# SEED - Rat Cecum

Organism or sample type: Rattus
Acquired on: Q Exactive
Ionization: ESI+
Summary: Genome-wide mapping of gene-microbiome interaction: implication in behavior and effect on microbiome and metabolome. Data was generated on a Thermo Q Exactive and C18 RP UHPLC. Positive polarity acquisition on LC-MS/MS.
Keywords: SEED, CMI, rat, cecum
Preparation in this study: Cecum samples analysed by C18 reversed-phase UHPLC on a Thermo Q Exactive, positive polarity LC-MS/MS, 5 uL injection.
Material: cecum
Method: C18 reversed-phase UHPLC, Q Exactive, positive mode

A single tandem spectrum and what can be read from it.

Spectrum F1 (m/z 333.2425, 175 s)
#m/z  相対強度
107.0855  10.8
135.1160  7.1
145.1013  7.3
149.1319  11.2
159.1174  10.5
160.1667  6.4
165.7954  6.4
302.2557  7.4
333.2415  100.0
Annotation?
Ion formula probably C21H33O3+. (p = 0.89).
Fragment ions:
- 107.0855 = C8H11+
- 135.1160 = C10H15+
- 145.1013 = C11H13+
- 149.1319 = C11H17+
- 159.1174 = C12H15+
- 333.2415 = C21H33O3+ (precursor)
Structure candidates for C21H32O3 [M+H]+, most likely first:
- CC(=O)OC1CCC2C3CCC4=CC(O)CCC4(C)C3CCC12C, p=16%
- oxymetholone, CC12CC(=CO)C(=O)CC1CCC1C2CCC2(C)C1CCC2(C)O, p=9%
- Alfaxalone, CC(=O)C1CCC2C3CCC4CC(O)CCC4(C)C3C(=O)CC12C, p=7%
- CC(=O)OC1CC2C3CCC4CCCCC4(C)C3CCC2(C)C1=O, p=7%
- CC(=O)OC1C(=O)CC2C3CCC4CCCCC4(C)C3CCC12C, p=3%
- none of these, p=58%
